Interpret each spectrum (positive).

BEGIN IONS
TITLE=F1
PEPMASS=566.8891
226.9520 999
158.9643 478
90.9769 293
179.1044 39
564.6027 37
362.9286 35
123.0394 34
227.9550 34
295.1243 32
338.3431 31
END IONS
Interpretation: Likely inorganic or metal-containing ion. (p = 0.80). Retention time: 702 s.

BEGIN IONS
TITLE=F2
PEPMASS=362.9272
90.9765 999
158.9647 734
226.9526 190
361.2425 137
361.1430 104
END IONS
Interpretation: Likely inorganic or metal-containing ion. (p = 0.80). Retention time: 696 s.

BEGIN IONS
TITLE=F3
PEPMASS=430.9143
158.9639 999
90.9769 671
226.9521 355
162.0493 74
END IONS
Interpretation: Likely salt cluster ion: C6H6O12Na7+. (p = 0.84). Retention time: 714 s.

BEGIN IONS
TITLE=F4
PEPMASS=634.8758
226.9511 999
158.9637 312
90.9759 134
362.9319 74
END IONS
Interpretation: Likely inorganic or metal-containing ion. (p = 0.80). Retention time: 727 s.

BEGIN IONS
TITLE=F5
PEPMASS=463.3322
251.0822 999 C15H11N2O2+
351.2060 615 C22H27N2O2+
350.1988 378 C22H26N2O2+•
463.3318 352 C30H43N2O2+ (precursor)
252.0859 250
239.0813 213 C14H11N2O2+
352.2099 129
363.2066 112 C23H27N2O2+
240.0868 33
322.1711 32
294.1361 26
277.1075 20
END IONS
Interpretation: Tentatively 1,4-bis(octylamino)anthracene-9,10-dione, CCCCCCCCNc1ccc(NCCCCCCCC)c2c1C(=O)c1ccccc1C2=O or a related isomer (C30H42N2O2, [M+H]+). Class: Anthracenes. (p = 0.53). Retention time: 638 s.
Structure candidates for C30H42N2O2 [M+H]+, most likely first: 1,4-bis(octylamino)anthracene-9,10-dione, CCCCCCCCNc1ccc(NCCCCCCCC)c2c1C(=O)c1ccccc1C2=O 26% | 1,4-bis(2-ethylhexylamino)anthracene-9,10-dione, CCCCC(CC)CNc1ccc(NCC(CC)CCCC)c2c1C(=O)c1ccccc1C2=O 26% | other 48%

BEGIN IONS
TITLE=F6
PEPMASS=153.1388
153.1386 999 C9H17N2+ (precursor)
96.0816 146 C6H10N+ (C3H7N lost)
111.0932 65
125.1071 48 C7H13N2+ (C2H4 lost)
108.0794 42
END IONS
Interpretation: Ion formula C9H17N2+; adduct and structure open. Class: Azepanes. This scan alone may not settle the call. (p = 0.98). Retention time: 604 s.

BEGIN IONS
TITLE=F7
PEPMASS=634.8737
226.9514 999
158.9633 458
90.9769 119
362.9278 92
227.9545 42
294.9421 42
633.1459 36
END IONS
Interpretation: Likely inorganic or metal-containing ion. (p = 0.80). Retention time: 710 s.

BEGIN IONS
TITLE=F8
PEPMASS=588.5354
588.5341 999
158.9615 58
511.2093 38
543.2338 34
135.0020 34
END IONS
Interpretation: Likely inorganic or metal-containing ion. This scan alone may not settle the call. (p = 0.78). Retention time: 720 s.

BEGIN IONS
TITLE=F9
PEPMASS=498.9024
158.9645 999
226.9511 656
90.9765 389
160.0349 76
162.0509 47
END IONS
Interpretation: Likely salt cluster ion: C7H3O10F6Na6+. (p = 0.96). Retention time: 694 s.

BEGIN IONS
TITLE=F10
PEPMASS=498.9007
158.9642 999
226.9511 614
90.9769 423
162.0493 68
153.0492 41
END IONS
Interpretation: Likely inorganic or metal-containing ion. (p = 0.80). Retention time: 723 s.

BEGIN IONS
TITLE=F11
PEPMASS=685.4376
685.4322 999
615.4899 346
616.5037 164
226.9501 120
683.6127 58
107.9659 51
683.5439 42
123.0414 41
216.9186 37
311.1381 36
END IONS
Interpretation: Best ion formula, uncertain: C42H63NaO4P+. This ion alone may not settle the call. Retention time: 708 s.

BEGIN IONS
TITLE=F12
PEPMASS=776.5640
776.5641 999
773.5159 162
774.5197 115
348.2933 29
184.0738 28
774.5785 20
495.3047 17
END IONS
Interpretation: Best ion formula, uncertain: C43H79NNaO9+. This scan alone may not settle the call. Retention time: 606 s.

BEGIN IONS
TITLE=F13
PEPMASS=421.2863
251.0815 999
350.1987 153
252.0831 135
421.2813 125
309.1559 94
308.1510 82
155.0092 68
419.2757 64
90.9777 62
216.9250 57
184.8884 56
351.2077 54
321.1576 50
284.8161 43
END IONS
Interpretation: Candidate ion formulas, none certain: C27H37N2O2+, score 0.23. Retention time: 596 s.

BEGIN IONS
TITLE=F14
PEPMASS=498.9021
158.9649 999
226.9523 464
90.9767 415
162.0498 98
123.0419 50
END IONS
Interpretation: Likely salt cluster ion: C7H3O10F6Na6+. (p = 0.96). Retention time: 725 s.

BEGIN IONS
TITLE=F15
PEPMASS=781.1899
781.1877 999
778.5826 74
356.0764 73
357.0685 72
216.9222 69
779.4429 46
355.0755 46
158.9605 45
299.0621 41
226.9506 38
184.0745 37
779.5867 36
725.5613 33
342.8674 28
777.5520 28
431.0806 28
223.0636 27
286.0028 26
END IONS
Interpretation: Likely siloxane background ion. This scan alone may not settle the call. (p = 0.93). Retention time: 623 s.

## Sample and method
Species: Kyphosus
Mass spectrometer: maXis
Sample metadata: extract: 50% MeOH/H2O; gut section: midgut; method: polar C18, ESI positive, DDA, maXis HD; material: gut digesta
Project: Fishgut Samples from Kona June 2019
Keywords: fish, gut, GI tract, pyloric caecum, stomach
Accession: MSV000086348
